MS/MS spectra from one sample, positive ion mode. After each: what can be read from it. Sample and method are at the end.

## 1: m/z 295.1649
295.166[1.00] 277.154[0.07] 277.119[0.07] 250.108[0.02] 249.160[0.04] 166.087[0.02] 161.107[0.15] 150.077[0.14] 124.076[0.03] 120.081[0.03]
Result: Neutral losses: H2O to 277.154, C2H7N to 250.108, CH2O2 to 249.160. Tentative composition C15H23N2O4+. (p = 0.88). It comes off at 3.0 min.

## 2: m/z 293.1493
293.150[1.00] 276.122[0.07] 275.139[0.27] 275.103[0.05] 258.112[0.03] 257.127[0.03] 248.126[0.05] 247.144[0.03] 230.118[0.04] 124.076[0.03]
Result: Neutral losses: NH3 to 276.122, H2O to 275.139, 2 H2O to 257.127, CH2O2 to 247.144. Composition C15H21N2O4+; not identified further. This scan alone may not settle the call. (p = 0.96). It comes off at 3.0 min.

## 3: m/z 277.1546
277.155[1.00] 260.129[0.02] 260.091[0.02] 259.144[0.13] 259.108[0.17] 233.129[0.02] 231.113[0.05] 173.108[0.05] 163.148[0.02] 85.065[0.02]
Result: Neutral losses: H2O to 259.144, C2H6O to 231.113. Composition C15H21N2O3+; not identified further. (p = 0.97). It comes off at 3.1 min.

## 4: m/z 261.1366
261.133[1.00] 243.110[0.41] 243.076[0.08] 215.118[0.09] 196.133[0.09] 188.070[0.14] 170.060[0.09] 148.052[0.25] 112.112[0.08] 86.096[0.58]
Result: Low-mass fragments fit 112.112 C7H14N+, 86.096 C5H12N+. It comes off at 3.2 min.

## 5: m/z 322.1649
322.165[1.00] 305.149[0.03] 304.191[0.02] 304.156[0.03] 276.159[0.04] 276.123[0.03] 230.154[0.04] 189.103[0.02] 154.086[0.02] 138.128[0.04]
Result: Neutral losses: CH2O2 to 276.159, C2H6O to 276.123. Assigned ions: 276.159 C16H22NO3+, 276.123 C15H18NO4+, 230.154 C15H20NO+, 154.086 C8H12NO2+, 138.128 C9H16N+. Likely formula C17H23NO5 ([M+H]+, ion C17H24NO5+). (p = 0.85). It comes off at 3.3 min.

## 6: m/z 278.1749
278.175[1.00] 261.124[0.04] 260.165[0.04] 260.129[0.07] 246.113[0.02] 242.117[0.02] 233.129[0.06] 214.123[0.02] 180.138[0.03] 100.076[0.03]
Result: Neutral losses: H2O to 260.165. Composition C16H24NO3+; not identified further. It comes off at 3.4 min.

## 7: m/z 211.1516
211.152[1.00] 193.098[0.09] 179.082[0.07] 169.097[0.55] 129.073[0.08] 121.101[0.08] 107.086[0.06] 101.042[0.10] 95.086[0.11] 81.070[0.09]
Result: Composition C13H23S+; not identified further. This scan alone may not settle the call. It comes off at 3.4 min.

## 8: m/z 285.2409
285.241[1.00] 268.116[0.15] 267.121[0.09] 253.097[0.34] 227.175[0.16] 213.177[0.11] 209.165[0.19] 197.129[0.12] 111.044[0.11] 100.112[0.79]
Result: Unknown. It comes off at 3.4 min.

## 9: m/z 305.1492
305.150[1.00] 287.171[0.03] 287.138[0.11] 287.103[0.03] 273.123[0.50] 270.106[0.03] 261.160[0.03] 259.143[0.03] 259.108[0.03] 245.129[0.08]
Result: Neutral losses: H2O to 287.138, CH4O to 273.123, C2H4O2 to 245.129. Likely formula C16H20N2O4 ([M+H]+, ion C16H21N2O4+). (p = 0.87). It comes off at 3.5 min.
Ranked candidates for C16H20N2O4 [M+H]+: Tomaymycin, CC=C1CC2C(OC)Nc3cc(O)c(OC)cc3C(=O)N2C1 0.39 | something else 0.61

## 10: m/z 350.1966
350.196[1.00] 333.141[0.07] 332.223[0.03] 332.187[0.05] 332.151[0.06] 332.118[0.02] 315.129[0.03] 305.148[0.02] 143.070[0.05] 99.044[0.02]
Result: Neutral losses: H2O to 332.187. Low-mass fragments fit 143.070 C7H11O3+, 99.044 C5H7O2+. It comes off at 3.5 min.

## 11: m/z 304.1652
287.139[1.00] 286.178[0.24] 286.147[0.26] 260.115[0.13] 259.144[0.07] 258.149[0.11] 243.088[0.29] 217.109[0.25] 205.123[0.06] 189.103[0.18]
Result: Neutral losses: NH3 to 287.139. Tentative composition C16H22N3O3+. (p = 0.63). It comes off at 3.5 min.

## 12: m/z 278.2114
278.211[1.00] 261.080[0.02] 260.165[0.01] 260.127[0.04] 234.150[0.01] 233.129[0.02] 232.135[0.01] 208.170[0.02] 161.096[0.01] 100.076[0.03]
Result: Low-mass fragments fit 100.076 C5H10NO+. It comes off at 3.6 min.

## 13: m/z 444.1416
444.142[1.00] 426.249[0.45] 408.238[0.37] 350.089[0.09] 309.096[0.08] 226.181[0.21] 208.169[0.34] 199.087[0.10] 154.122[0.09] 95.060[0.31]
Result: Low-mass fragments fit 154.122 C9H16NO+, 95.060 C5H7N2+. It comes off at 3.6 min.

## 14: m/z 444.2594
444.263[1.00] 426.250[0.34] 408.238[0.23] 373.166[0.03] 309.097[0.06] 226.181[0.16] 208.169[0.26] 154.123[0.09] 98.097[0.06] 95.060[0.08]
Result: Neutral losses: 2 H2O to 408.238. Low-mass fragments fit 154.123 C9H16NO+, 98.097 C6H12N+, 95.060 C5H7N2+. It comes off at 3.7 min.

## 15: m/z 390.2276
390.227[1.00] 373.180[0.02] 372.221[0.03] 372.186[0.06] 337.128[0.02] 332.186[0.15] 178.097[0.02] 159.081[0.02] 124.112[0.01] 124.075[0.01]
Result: Main product ions: 332.186 C19H26NO4+, 159.081 C11H11O+, 124.112 C8H14N+, 124.075 C7H10NO+. Tentative composition C22H32NO5+. (p = 0.81). It comes off at 3.7 min.

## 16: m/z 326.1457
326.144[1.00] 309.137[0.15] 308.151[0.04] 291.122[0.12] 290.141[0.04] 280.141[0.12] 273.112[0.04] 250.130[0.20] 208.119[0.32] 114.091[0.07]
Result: Neutral losses: CH2O2 to 280.141. Low-mass fragments fit 114.091 C6H12NO+. It comes off at 3.8 min.

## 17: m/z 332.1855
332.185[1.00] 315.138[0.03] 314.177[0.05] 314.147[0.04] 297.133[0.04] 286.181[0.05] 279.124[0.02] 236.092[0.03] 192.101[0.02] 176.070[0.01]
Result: Neutral losses: CH2O2 to 286.181. Composition C19H26NO4+; not identified further. (p = 0.98). It comes off at 3.8 min.

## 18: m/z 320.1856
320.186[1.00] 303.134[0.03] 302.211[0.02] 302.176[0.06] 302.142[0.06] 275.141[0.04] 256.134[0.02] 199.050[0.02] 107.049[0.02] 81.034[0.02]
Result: Neutral losses: H2O to 302.176. Composition C18H26NO4+; not identified further. (p = 0.91). It comes off at 3.8 min.

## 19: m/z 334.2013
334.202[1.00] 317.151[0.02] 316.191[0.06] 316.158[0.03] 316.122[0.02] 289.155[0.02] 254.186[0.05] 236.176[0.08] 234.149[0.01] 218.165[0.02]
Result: Neutral losses: H2O to 316.191. Composition C19H28NO4+; not identified further. This scan alone may not settle the call. It comes off at 3.9 min.

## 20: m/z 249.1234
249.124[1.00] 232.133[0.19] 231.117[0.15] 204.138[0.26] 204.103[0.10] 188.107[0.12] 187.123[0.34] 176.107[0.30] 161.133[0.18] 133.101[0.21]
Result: Neutral losses: CH3NO to 204.103. Peaks explained: 187.123 C12H15N2+, 176.107 C11H14NO+, 161.133 C12H17+, 133.101 C10H13+. Tentative composition C13H17N2O3+. (p = 0.54). It comes off at 3.9 min.

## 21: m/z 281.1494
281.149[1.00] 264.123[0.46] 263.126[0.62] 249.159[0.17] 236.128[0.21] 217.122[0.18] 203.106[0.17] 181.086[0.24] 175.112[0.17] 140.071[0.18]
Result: Neutral losses: NH3 to 264.123, CH3NO to 236.128. Main product ions: 264.123 C14H18NO4+, 236.128 C13H18NO3+, 181.086 C10H13O3+. Tentative composition C14H21N2O4+. (p = 0.56). It comes off at 3.9 min.

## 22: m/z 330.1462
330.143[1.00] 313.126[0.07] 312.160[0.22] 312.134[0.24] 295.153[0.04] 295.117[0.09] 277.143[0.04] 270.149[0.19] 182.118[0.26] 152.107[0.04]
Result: Neutral losses: H2O to 312.134. Low-mass fragments fit 152.107 C9H14NO+. It comes off at 3.9 min.

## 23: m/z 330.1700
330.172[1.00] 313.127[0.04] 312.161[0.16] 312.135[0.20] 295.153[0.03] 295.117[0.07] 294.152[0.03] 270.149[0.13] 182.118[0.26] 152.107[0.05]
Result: Neutral losses: H2O to 312.161, C2H4O2 to 270.149. Tentative composition C19H24NO4+. (p = 0.71). It comes off at 3.9 min.

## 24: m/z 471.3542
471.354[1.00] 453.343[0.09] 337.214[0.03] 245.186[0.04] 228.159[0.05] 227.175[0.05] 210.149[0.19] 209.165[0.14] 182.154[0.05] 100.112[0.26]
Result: Neutral losses: H2O to 453.343. [M+H]+ of C24H46N4O5; a weak lead is NCCCCCCNC(=O)CCCCC(=O)NCCCCCCNC(=O)CCCCC(=O)O or something close to it. (p = 0.52). It comes off at 4.0 min.
Ranked candidates for C24H46N4O5 [M+H]+: NCCCCCCNC(=O)CCCCC(=O)NCCCCCCNC(=O)CCCCC(=O)O 0.40 | something else 0.60

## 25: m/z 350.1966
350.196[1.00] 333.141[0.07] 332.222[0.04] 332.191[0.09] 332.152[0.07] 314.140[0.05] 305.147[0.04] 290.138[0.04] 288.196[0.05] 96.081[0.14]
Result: Tentative composition C19H28NO5+. It comes off at 4.0 min.

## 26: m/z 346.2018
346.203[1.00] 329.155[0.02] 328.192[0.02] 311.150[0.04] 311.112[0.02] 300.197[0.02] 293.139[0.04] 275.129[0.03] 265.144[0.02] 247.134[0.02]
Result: Neutral losses: H2O to 328.192, CH2O2 to 300.197. Peaks explained: 300.197 C19H26NO2+, 275.129 C16H19O4+, 265.144 C15H21O4+. Tentative composition C20H28NO4+. It comes off at 4.0 min.

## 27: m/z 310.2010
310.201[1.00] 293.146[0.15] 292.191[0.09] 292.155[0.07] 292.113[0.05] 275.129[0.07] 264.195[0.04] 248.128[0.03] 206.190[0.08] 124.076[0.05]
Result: Neutral losses: H2O to 292.191, CH2O2 to 264.195. Assigned ions: 292.191 C17H26NO3+, 264.195 C16H26NO2+, 248.128 C14H18NO3+, 206.190 C14H24N+, 124.076 C7H10NO+. Tentative composition C17H28NO4+. It comes off at 4.1 min.

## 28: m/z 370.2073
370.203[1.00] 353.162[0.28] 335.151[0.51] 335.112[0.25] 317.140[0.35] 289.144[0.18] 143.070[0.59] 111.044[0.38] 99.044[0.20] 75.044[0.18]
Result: Low-mass fragments fit 143.070 C7H11O3+, 111.044 C6H7O2+, 99.044 C5H7O2+, 75.044 C3H7O2+. It comes off at 4.1 min.

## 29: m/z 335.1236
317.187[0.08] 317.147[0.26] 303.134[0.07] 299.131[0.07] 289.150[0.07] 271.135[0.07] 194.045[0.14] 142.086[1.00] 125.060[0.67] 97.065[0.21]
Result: Tentative composition C16H19N2O6+. This scan alone may not settle the call. (p = 0.78). It comes off at 4.1 min.

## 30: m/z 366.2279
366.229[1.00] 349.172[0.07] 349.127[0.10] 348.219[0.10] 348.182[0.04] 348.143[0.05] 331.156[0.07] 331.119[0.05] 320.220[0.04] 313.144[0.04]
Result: Not annotated. It comes off at 4.2 min.

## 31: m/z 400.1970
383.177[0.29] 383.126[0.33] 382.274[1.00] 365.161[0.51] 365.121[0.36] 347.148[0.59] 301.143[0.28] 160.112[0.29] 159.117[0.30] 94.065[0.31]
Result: Neutral losses: H2O + NH3 to 365.161. Tentative composition C19H30NO8+. This scan alone may not settle the call. (p = 0.88). It comes off at 4.2 min.

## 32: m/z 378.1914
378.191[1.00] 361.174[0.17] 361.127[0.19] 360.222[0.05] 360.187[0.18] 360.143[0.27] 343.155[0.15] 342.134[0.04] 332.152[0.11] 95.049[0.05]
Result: Neutral losses: H2O + NH3 to 343.155. Tentative composition C20H28NO6+. Another ion of the same compound would help confirm this. It comes off at 4.2 min.

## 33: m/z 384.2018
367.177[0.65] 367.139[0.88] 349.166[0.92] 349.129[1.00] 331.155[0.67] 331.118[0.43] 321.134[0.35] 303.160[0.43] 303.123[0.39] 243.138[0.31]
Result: Likely formula C19H26O7 ([M+NH4]+, ion C19H30NO7+). It comes off at 4.3 min.

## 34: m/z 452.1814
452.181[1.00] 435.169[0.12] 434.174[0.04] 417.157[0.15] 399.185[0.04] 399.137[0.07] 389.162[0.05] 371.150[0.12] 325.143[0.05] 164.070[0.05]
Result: No annotation. It comes off at 4.3 min.

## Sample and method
Source given for the study: environmental samples
Mass spectrometer: Q Exactive
Preparation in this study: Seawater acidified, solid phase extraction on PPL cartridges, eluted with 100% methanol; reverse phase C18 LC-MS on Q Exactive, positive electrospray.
Extract: solid phase extraction (PPL), methanol
Material: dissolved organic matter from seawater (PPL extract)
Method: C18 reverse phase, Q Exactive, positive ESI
Project: Lab ETNP 2017 and 2018
Keywords: DOM, marine metabolomes
MassIVE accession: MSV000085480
